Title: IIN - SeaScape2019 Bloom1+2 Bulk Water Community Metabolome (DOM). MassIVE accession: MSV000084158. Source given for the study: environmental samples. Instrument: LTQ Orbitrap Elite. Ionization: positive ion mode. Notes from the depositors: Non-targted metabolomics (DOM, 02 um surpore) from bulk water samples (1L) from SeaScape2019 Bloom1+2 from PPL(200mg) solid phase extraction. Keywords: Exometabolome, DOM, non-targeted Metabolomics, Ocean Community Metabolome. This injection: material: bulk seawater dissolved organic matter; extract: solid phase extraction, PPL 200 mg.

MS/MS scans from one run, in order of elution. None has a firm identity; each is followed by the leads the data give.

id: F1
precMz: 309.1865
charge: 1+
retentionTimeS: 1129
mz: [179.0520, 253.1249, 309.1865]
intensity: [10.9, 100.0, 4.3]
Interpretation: Ion formula probably C18H29O2S+.
Peak assignments: 179.0520: C10H11OS+ (C8H18O lost) | 253.1249: C14H21O2S+ (C4H8 lost) | 309.1865: C18H29O2S+ (precursor)

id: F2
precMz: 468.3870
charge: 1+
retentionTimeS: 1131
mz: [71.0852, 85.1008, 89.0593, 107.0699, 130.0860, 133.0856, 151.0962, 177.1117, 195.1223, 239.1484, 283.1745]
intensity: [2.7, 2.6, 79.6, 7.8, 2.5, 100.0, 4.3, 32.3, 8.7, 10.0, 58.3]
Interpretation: Likely formula C24H50O7 ([M+NH4]+, ion C24H54NO7+). Likely class: Organooxygen compounds.
Peak assignments: 107.0699: C4H11O3+ | 151.0962: C6H15O4+ | 195.1223: C8H19O5+ | 239.1484: C10H23O6+ | 283.1745: C12H27O7+ (C12H27N lost)
Candidates for C24H50O7 [M+NH4]+, with the chance of each: Hexaethylene glycol monododecyl ether, CCCCCCCCCCCCOCCOCCOCCOCCOCCOCCO: 0.38 | CCCCCCCCCCC(C)OCCOCCOCCOCCOCCOCCO (in silico): 0.05 | none of these: 0.57

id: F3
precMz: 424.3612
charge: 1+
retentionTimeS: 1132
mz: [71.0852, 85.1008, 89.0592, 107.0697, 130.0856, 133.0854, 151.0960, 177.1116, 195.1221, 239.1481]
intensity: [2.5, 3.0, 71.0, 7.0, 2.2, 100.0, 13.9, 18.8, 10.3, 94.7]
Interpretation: Likely Laureth-5, CCCCCCCCCCCCOCCOCCOCCOCCOCCO or a close isomer (C22H46O6, [M+NH4]+). Likely class: Organooxygen compounds.
Peak assignments: 107.0697: C4H11O3+ | 151.0960: C6H15O4+ | 195.1221: C8H19O5+ | 239.1481: C10H23O6+ (C12H27N lost)
Candidates for C22H46O6 [M+NH4]+, with the chance of each: Laureth-5, CCCCCCCCCCCCOCCOCCOCCOCCOCCO: 0.49 | CCCCCCCCCCC(C)OCCOCCOCCOCCOCCO: 0.17 | CCCCCCCCCC(CC)OCCOCCOCCOCCOCCO: 0.09 | CCCCCCCC(CCCC)OCCOCCOCCOCCOCCO: 0.04 | none of these: 0.21

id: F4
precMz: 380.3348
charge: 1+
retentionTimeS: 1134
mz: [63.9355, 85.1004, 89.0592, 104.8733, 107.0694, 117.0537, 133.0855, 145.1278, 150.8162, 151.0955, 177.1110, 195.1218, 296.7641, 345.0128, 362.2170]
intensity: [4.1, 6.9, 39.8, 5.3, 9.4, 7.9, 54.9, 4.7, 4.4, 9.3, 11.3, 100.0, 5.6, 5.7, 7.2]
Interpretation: Tentatively 3,6,9,12-Tetraoxatetracosan-1-ol, CCCCCCCCCCCCOCCOCCOCCOCCO or a related isomer (C20H42O5, [M+NH4]+). Likely class: Organooxygen compounds.
Peak assignments: 85.1004: C6H13+ | 107.0694: C4H11O3+ | 117.0537: C5H9O3+ | 151.0955: C6H15O4+ | 195.1218: C8H19O5+ (C12H27N lost)
Candidates for C20H42O5 [M+NH4]+, with the chance of each: 3,6,9,12-Tetraoxatetracosan-1-ol, CCCCCCCCCCCCOCCOCCOCCOCCO: 0.67 | 2-[2-[2-(2-dodecan-2-yloxyethoxy)ethoxy]ethoxy]ethanol, CCCCCCCCCCC(C)OCCOCCOCCOCCO: 0.09 | 2-[2-[2-(2-dodecan-3-yloxyethoxy)ethoxy]ethoxy]ethanol, CCCCCCCCCC(CC)OCCOCCOCCOCCO: 0.06 | none of these: 0.18

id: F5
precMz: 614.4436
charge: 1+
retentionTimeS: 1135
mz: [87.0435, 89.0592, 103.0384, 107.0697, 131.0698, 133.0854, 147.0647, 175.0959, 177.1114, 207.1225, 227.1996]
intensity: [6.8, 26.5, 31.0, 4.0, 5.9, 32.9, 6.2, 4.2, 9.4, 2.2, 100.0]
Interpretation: Tentatively CCCCCCCCCCCC(=O)OCCOCCOCCOCCOCCOCCOCCOCCOCCO or a related isomer (C30H60O11, [M+NH4]+). Likely class: Fatty Acyls.
Peak assignments: 87.0435: C4H7O2+ | 89.0592: C4H9O2+ | 103.0384: C4H7O3+ | 107.0697: C4H11O3+ | 131.0698: C6H11O3+ | 133.0854: C6H13O3+ | 147.0647: C6H11O4+ | 175.0959: C8H15O4+ | 177.1114: C8H17O4+ | 227.1996: C14H27O2+
Candidates for C30H60O11 [M+NH4]+, with the chance of each: CCCCCCCCCCCC(=O)OCCOCCOCCOCCOCCOCCOCCOCCOCCO: 0.70 | none of these: 0.30

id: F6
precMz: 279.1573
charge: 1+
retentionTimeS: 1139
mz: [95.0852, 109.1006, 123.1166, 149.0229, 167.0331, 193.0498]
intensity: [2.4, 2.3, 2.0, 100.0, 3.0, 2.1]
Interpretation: Likely formula C16H22O4 ([M+H]+, ion C16H23O4+). Likely class: Benzene and substituted derivatives.
Peak assignments: 149.0229: C8H5O3+ (C8H18O lost)
Candidates for C16H22O4 [M+H]+, with the chance of each: Dibutyl phthalate, CCCCOC(=O)c1ccccc1C(=O)OCCCC: 0.30 | Diisobutyl phthalate, CC(C)COC(=O)c1ccccc1C(=O)OCC(C)C: 0.17 | none of these: 0.53

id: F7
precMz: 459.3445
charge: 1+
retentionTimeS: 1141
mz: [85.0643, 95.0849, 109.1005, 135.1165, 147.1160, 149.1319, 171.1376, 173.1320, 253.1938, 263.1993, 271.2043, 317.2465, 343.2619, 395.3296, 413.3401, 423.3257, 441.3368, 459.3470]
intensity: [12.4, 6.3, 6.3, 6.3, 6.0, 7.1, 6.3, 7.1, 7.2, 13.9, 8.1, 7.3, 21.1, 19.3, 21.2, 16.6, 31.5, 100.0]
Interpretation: Ion formula C29H47O4+; adduct and structure open.
Peak assignments: 85.0643: C5H9O+ | 95.0849: C7H11+ | 109.1005: C8H13+ | 135.1165: C10H15+ | 147.1160: C11H15+ | 149.1319: C11H17+ | 171.1376: C10H19O2+ | 173.1320: C13H17+ | 253.1938: C19H25+ | 263.1993: C17H27O2+ (C12H20O2 lost) | 271.2043: C19H27O+ (C10H20O3 lost) | 317.2465: C21H33O2+ (C8H14O2 lost) | 343.2619: C23H35O2+ (C6H12O2 lost) | 395.3296: C28H43O+ (CH2O2 + H2O lost) | 413.3401: C28H45O2+ (CH2O2 lost) | 459.3470: C29H47O4+ (precursor)

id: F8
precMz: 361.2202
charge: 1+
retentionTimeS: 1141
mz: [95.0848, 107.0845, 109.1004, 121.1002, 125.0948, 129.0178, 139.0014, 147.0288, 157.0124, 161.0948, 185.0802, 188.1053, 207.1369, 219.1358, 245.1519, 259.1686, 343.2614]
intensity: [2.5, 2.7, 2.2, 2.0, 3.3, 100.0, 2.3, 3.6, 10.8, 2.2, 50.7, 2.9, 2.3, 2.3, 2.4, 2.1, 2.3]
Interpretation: [M+H]+ of C18H32O7, probably Tributyl citrate, CCCCOC(=O)CC(O)(CC(=O)OCCCC)C(=O)OCCCC. Likely class: Carboxylic acids and derivatives.
Peak assignments: 129.0178: C5H5O4+ | 157.0124: C6H5O5+ | 185.0802: C9H13O4+ (C9H20O3 lost)
Candidates for C18H32O7 [M+H]+, with the chance of each: Tributyl citrate, CCCCOC(=O)CC(O)(CC(=O)OCCCC)C(=O)OCCCC: 0.80 | tris(2-methylpropyl) 2-hydroxypropane-1,2,3-tricarboxylate, CC(C)COC(=O)CC(O)(CC(=O)OCC(C)C)C(=O)OCC(C)C: 0.05 | none of these: 0.15

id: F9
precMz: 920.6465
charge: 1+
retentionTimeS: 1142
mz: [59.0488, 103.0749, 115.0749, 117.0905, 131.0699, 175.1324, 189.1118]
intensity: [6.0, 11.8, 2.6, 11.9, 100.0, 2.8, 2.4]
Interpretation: Ion formula probably C45H94NO17+.
Peak assignments: 59.0488: C3H7O+ | 103.0749: C5H11O2+ | 117.0905: C6H13O2+ | 131.0699: C6H11O3+
Candidates for C45H90O17 [M+NH4]+, with the chance of each: CC(O)COC(C)COC(C)COC(C)COC(C)COC(C)COC(C)COC(C)COC(C)COC(C)COC(C)COC(C)COC(C)COC(C)COC(C)C(=O)O (in silico): 0.12 | CC(O)COC(C)COC(C)COC(C)COC(C)COC(C)COC(C)COC(C)COC(C)COC(C)COC(C)COC(C)COC(C)COC(C)COCCC(=O)O: 0.05 | none of these: 0.83

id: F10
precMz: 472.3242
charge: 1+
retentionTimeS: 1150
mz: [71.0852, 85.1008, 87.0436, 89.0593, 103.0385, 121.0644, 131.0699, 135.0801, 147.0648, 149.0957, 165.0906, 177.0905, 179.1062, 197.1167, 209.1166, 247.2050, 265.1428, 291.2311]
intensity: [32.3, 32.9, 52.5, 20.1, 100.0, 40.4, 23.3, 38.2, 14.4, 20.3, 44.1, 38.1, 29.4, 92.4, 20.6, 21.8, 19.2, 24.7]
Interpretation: Tentatively CCCCCCCCCc1ccc(OCCOCCOCCOCCOCC(=O)O)cc1 or a related isomer (C25H42O7, [M+NH4]+).
Peak assignments: 71.0852: C5H11+ | 85.1008: C6H13+ | 87.0436: C4H7O2+ | 103.0385: C4H7O3+ | 121.0644: C8H9O+ | 131.0699: C6H11O3+ | 135.0801: C9H11O+ | 147.0648: C6H11O4+ | 149.0957: C10H13O+ | 165.0906: C10H13O2+ | 177.0905: C11H13O2+ | 179.1062: C11H15O2+ | 197.1167: C11H17O3+ | 209.1166: C12H17O3+ | 247.2050: C17H27O+ | 291.2311: C19H31O2+ (C6H15NO5 lost)
Candidates for C25H42O7 [M+NH4]+, with the chance of each: CCCCCCCCCc1ccc(OCCOCCOCCOCCOCC(=O)O)cc1: 0.21 | CCC(C)CCC(CC)c1ccc(OCCOCCOCCOCCOCC(=O)O)cc1: 0.09 | CCCCCCC(C)(C)c1ccc(OCCOCCOCCOCCOCC(=O)O)cc1 (in silico): 0.05 | none of these: 0.65

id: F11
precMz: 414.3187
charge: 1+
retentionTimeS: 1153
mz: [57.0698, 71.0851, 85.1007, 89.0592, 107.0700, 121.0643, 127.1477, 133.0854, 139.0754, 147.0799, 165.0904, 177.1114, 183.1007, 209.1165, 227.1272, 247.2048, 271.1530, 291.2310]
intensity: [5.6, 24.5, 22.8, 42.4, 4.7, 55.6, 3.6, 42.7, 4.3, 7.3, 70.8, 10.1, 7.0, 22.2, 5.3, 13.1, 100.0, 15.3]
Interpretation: Likely formula C23H40O5 ([M+NH4]+, ion C23H44NO5+).
Peak assignments: 57.0698: C4H9+ | 71.0851: C5H11+ | 85.1007: C6H13+ | 107.0700: C4H11O3+ | 121.0643: C8H9O+ | 139.0754: C8H11O2+ | 147.0799: C10H11O+ | 165.0904: C10H13O2+ | 183.1007: C10H15O3+ | 209.1165: C12H17O3+ | 227.1272: C12H19O4+ (C11H25NO lost) | 271.1530: C14H23O5+ (C9H21N lost)
Candidates for C23H40O5 [M+NH4]+, with the chance of each: CCCCCCC(C)(C)c1ccc(OCCOCCOCCOCCO)cc1: 0.30 | none of these: 0.70

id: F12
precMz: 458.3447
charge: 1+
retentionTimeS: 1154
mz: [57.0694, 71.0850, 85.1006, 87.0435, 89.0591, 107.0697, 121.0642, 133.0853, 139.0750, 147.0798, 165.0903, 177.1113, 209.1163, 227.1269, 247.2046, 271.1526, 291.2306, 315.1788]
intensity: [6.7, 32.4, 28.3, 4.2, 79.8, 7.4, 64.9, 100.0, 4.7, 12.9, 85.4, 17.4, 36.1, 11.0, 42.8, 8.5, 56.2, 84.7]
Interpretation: Tentatively CCCCCCCCCc1ccc(OCCOCCOCCOCCOCCO)cc1 or a related isomer (C25H44O6, [M+NH4]+). Likely class: Benzene and substituted derivatives.
Peak assignments: 57.0694: C4H9+ | 71.0850: C5H11+ | 85.1006: C6H13+ | 87.0435: C4H7O2+ | 107.0697: C4H11O3+ | 121.0642: C8H9O+ | 139.0750: C8H11O2+ | 147.0798: C10H11O+ | 165.0903: C10H13O2+ | 209.1163: C12H17O3+ | 227.1269: C12H19O4+ | 247.2046: C17H27O+ | 271.1526: C14H23O5+ (C11H25NO lost) | 315.1788: C16H27O6+ (C9H21N lost)
Candidates for C25H44O6 [M+NH4]+, with the chance of each: CCCCCCC(C)(C)c1ccc(OCCOCCOCCOCCOCCO)cc1: 0.28 | CCCCCCCCCc1ccc(OCCOCCOCCOCCOCCO)cc1: 0.14 | none of these: 0.58

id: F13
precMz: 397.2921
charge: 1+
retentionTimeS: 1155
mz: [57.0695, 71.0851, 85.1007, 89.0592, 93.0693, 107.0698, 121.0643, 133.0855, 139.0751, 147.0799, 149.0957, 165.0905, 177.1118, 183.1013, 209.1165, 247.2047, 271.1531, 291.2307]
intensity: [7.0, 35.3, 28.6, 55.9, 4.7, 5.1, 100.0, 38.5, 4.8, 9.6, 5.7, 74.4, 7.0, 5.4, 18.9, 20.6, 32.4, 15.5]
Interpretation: Tentatively nonoxynol 4, CCCCCCCCCc1ccc(OCCOCCOCCOCCO)cc1 or a related isomer (C23H40O5, [M+H]+).
Peak assignments: 57.0695: C4H9+ | 71.0851: C5H11+ | 85.1007: C6H13+ | 93.0693: C7H9+ | 107.0698: C4H11O3+ | 121.0643: C8H9O+ | 139.0751: C8H11O2+ | 147.0799: C10H11O+ | 149.0957: C10H13O+ | 165.0905: C10H13O2+ | 183.1013: C10H15O3+ | 209.1165: C12H17O3+ (C11H24O2 lost) | 247.2047: C17H27O+ (C6H14O4 lost) | 271.1531: C14H23O5+ (C9H18 lost) | 291.2307: C19H31O2+ (C4H10O3 lost)
Candidates for C23H40O5 [M+H]+, with the chance of each: CCCCCCC(C)(C)c1ccc(OCCOCCOCCOCCO)cc1: 0.17 | nonoxynol 4, CCCCCCCCCc1ccc(OCCOCCOCCOCCO)cc1: 0.15 | none of these: 0.68

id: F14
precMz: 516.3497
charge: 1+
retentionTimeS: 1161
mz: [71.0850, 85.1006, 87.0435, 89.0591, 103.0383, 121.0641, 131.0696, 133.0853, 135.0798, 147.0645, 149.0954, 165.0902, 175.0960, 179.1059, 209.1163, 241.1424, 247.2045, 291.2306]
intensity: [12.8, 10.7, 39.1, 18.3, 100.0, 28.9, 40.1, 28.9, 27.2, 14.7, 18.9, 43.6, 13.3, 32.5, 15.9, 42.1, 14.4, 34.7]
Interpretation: Tentatively CCCCCCCCCc1ccc(OCCOCCOCCOCCOCCOCC(=O)O)cc1 or a related isomer (C27H46O8, [M+NH4]+).
Peak assignments: 71.0850: C5H11+ | 85.1006: C6H13+ | 87.0435: C4H7O2+ | 103.0383: C4H7O3+ | 121.0641: C8H9O+ | 131.0696: C6H11O3+ | 135.0798: C9H11O+ | 147.0645: C6H11O4+ | 149.0954: C10H13O+ | 165.0902: C10H13O2+ | 175.0960: C8H15O4+ | 179.1059: C11H15O2+ | 209.1163: C12H17O3+ | 241.1424: C13H21O4+ | 247.2045: C17H27O+ | 291.2306: C19H31O2+
Candidates for C27H46O8 [M+NH4]+, with the chance of each: CCCCCCCCCc1ccc(OCCOCCOCCOCCOCCOCC(=O)O)cc1: 0.42 | CCC(C)CCC(CC)c1ccc(OCCOCCOCCOCCOCCOCC(=O)O)cc1: 0.08 | none of these: 0.50

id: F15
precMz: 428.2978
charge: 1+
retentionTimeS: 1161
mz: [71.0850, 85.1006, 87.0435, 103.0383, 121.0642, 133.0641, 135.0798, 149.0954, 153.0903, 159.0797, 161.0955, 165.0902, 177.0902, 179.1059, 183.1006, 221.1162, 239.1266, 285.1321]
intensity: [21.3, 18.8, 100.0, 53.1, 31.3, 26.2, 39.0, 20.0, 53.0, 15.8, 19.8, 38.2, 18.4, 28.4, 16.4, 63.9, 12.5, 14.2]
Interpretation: Tentatively 2-[2-[2-[2-(4-nonylphenoxy)ethoxy]ethoxy]ethoxy]acetic acid, CCCCCCCCCc1ccc(OCCOCCOCCOCC(=O)O)cc1 or a related isomer (C23H38O6, [M+NH4]+).
Peak assignments: 71.0850: C5H11+ | 85.1006: C6H13+ | 87.0435: C4H7O2+ | 103.0383: C4H7O3+ | 121.0642: C8H9O+ | 133.0641: C9H9O+ | 135.0798: C9H11O+ | 149.0954: C10H13O+ | 153.0903: C9H13O2+ | 159.0797: C11H11O+ | 161.0955: C11H13O+ | 165.0902: C10H13O2+ | 177.0902: C11H13O2+ | 179.1059: C11H15O2+ | 183.1006: C10H15O3+ | 221.1162: C13H17O3+ | 239.1266: C13H19O4+ (C10H23NO2 lost) | 285.1321: C14H21O6+ (C9H21N lost)
Candidates for C23H38O6 [M+NH4]+, with the chance of each: 2-[2-[2-[2-(4-nonylphenoxy)ethoxy]ethoxy]ethoxy]acetic acid, CCCCCCCCCc1ccc(OCCOCCOCCOCC(=O)O)cc1: 0.11 | CCC(C)CCC(CC)c1ccc(OCCOCCOCCOCC(=O)O)cc1: 0.08 | none of these: 0.81

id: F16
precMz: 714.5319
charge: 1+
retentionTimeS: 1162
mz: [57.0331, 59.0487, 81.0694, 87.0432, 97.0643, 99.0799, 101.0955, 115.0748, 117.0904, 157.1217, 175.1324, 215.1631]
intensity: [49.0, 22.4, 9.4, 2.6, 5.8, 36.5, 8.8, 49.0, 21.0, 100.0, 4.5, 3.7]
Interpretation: Ion formula probably C36H76NO12+.
Peak assignments: 57.0331: C3H5O+ | 59.0487: C3H7O+ | 81.0694: C6H9+ | 97.0643: C6H9O+ | 99.0799: C6H11O+ | 101.0955: C6H13O+ | 115.0748: C6H11O2+ | 117.0904: C6H13O2+ | 157.1217: C9H17O2+ | 175.1324: C9H19O3+
Candidates for C36H72O12 [M+NH4]+, with the chance of each: C=CCOCC(C)OCC(C)OCC(C)OCC(C)OCC(C)OCC(C)OCC(C)OCC(C)OCC(C)OCC(C)OCC(C)O (in silico): 0.14 | none of these: 0.86

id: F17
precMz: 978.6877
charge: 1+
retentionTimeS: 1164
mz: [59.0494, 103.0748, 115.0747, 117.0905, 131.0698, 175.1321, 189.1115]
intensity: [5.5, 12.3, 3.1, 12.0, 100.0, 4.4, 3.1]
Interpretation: Fragments with one fitting formula: 131.0698 C6H11O3+, 117.0905 C6H13O2+, 103.0748 C5H11O2+, 59.0494 C3H7O+.

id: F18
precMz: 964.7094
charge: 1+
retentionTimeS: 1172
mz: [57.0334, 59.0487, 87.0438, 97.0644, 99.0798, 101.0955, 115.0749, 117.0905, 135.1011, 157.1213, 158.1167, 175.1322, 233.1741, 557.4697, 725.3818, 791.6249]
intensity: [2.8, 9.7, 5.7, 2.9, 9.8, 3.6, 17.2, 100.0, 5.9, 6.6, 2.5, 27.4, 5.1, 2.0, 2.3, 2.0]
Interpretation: [M+NH4]+ of C48H98O17, probably CC(O)COC(C)COC(C)COC(C)COC(C)COC(C)COC(C)COC(C)COC(C)COC(C)COC(C)COC(C)COC(C)COC(C)COC(C)COC(C)CO. Likely class: Organooxygen compounds.
Peak assignments: 59.0487: C3H7O+ | 87.0438: C4H7O2+ | 99.0798: C6H11O+ | 115.0749: C6H11O2+ | 117.0905: C6H13O2+ | 135.1011: C6H15O3+ | 157.1213: C9H17O2+ | 175.1322: C9H19O3+ | 233.1741: C12H25O4+
Candidates for C48H98O17 [M+NH4]+, with the chance of each: CC(O)COC(C)COC(C)COC(C)COC(C)COC(C)COC(C)COC(C)COC(C)COC(C)COC(C)COC(C)COC(C)COC(C)COC(C)COC(C)CO: 0.74 | none of these: 0.26

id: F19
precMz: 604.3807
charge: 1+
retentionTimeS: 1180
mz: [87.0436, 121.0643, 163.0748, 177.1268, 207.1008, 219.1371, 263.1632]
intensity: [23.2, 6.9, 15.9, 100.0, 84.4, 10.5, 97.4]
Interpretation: [M+NH4]+ of C34H50O8, probably Cc1cc(CCC(=O)OCCOCCOCCOC(=O)CCc2cc(C)c(O)c(C(C)(C)C)c2)cc(C(C)(C)C)c1O. Likely class: Benzene and substituted derivatives.
Peak assignments: 87.0436: C4H7O2+ | 121.0643: C8H9O+ | 163.0748: C10H11O2+ | 177.1268: C12H17O+ | 207.1008: C12H15O3+ | 219.1371: C14H19O2+ | 263.1632: C16H23O3+
Candidates for C34H50O8 [M+NH4]+, with the chance of each: Cc1cc(CCC(=O)OCCOCCOCCOC(=O)CCc2cc(C)c(O)c(C(C)(C)C)c2)cc(C(C)(C)C)c1O: 0.85 | none of these: 0.15

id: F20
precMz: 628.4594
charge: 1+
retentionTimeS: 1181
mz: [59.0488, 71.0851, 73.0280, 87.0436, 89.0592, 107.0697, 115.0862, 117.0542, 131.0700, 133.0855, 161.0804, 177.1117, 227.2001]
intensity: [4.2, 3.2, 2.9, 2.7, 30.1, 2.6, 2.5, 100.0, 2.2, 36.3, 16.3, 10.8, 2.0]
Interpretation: Tentatively CCCCCCCCCCCCOCCOCCOCCOCCOCCOCCOCCOCCOCC(=O)OC or a related isomer (C31H62O11, [M+NH4]+). Likely class: Carboxylic acids and derivatives.
Peak assignments: 59.0488: C3H7O+ | 89.0592: C4H9O2+ | 117.0542: C5H9O3+ | 133.0855: C6H13O3+ | 161.0804: C7H13O4+ | 177.1117: C8H17O4+
Candidates for C31H62O11 [M+NH4]+, with the chance of each: CCCCCCCCCCCCOCCOCCOCCOCCOCCOCCOCCOCCOCC(=O)OC: 0.66 | none of these: 0.34

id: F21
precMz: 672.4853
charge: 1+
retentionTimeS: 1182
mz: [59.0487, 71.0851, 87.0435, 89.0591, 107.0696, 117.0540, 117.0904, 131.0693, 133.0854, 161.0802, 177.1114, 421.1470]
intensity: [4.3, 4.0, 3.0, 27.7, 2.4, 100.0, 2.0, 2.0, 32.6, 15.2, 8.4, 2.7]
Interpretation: Tentatively CCCCCCCCCCCCOCCOCCOCCOCCOCCOCCOCCOCCOCCOCC(=O)OC or a related isomer (C33H66O12, [M+NH4]+). Likely class: Carboxylic acids and derivatives.
Peak assignments: 59.0487: C3H7O+ | 89.0591: C4H9O2+ | 117.0540: C5H9O3+ | 133.0854: C6H13O3+ | 161.0802: C7H13O4+ | 177.1114: C8H17O4+
Candidates for C33H66O12 [M+NH4]+, with the chance of each: CCCCCCCCCCCCOCCOCCOCCOCCOCCOCCOCCOCCOCCOCC(=O)OC: 0.69 | none of these: 0.31

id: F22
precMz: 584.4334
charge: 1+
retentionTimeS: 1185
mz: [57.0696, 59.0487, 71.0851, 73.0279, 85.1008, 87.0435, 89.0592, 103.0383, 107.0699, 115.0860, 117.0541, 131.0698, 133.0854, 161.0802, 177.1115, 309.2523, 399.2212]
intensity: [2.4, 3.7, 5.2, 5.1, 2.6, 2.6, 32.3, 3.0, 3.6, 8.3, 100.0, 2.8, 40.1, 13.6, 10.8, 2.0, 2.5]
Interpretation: Tentatively CCCCCCCCCCCCOCCOCCOCCOCCOCCOCCOCCOCC(=O)OC or a related isomer (C29H58O10, [M+NH4]+). Likely class: Carboxylic acids and derivatives.
Peak assignments: 71.0851: C5H11+ | 73.0279: C3H5O2+ | 89.0592: C4H9O2+ | 117.0541: C5H9O3+ | 133.0854: C6H13O3+ | 161.0802: C7H13O4+ | 177.1115: C8H17O4+
Candidates for C29H58O10 [M+NH4]+, with the chance of each: CCCCCCCCCCCCOCCOCCOCCOCCOCCOCCOCCOCC(=O)OC: 0.60 | none of these: 0.40

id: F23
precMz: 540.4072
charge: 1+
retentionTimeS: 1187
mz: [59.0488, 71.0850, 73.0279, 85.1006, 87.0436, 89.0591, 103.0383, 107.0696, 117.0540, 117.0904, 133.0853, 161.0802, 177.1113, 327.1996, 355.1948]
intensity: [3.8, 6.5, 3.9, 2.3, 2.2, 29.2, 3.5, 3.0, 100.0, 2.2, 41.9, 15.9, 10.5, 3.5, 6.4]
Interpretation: Likely CCCCCCCCCCCCOCCOCCOCCOCCOCCOCCOCC(=O)OC or a close isomer (C27H54O9, [M+NH4]+). Likely class: Carboxylic acids and derivatives.
Peak assignments: 71.0850: C5H11+ | 89.0591: C4H9O2+ | 117.0540: C5H9O3+ | 133.0853: C6H13O3+ | 161.0802: C7H13O4+ | 177.1113: C8H17O4+ | 355.1948: C15H31O9+ (C12H27N lost)
Candidates for C27H54O9 [M+NH4]+, with the chance of each: CCCCCCCCCCCCOCCOCCOCCOCCOCCOCCOCC(=O)OC: 0.75 | none of these: 0.25

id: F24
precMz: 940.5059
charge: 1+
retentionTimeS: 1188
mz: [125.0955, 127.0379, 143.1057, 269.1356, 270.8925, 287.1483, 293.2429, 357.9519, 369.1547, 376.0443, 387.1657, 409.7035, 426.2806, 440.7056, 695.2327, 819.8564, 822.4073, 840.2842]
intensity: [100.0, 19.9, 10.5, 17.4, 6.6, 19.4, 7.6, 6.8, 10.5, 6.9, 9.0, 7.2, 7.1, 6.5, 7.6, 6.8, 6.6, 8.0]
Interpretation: Fragments with one fitting formula: 143.1057 C8H15O2+, 125.0955 C8H13O+.

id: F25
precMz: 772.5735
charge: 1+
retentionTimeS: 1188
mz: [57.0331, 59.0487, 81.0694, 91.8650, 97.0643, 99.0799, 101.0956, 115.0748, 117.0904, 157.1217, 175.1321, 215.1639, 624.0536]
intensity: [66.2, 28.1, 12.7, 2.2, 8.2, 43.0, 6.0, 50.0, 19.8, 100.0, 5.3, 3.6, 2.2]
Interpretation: Likely formula C39H78O13 ([M+NH4]+, ion C39H82NO13+).
Peak assignments: 57.0331: C3H5O+ | 59.0487: C3H7O+ | 81.0694: C6H9+ | 97.0643: C6H9O+ | 99.0799: C6H11O+ | 101.0956: C6H13O+ | 115.0748: C6H11O2+ | 117.0904: C6H13O2+ | 157.1217: C9H17O2+ | 175.1321: C9H19O3+
Candidates for C39H78O13 [M+NH4]+, with the chance of each: C=CCOCC(C)OCC(C)OCC(C)OCC(C)OCC(C)OCC(C)OCC(C)OCC(C)OCC(C)OCC(C)OCC(C)OCC(C)O (in silico): 0.13 | C=CCOC(C)COC(C)COC(C)COC(C)COC(C)COC(C)COC(C)COC(C)COC(C)COC(C)COC(C)COC(C)CO (in silico): 0.06 | none of these: 0.81
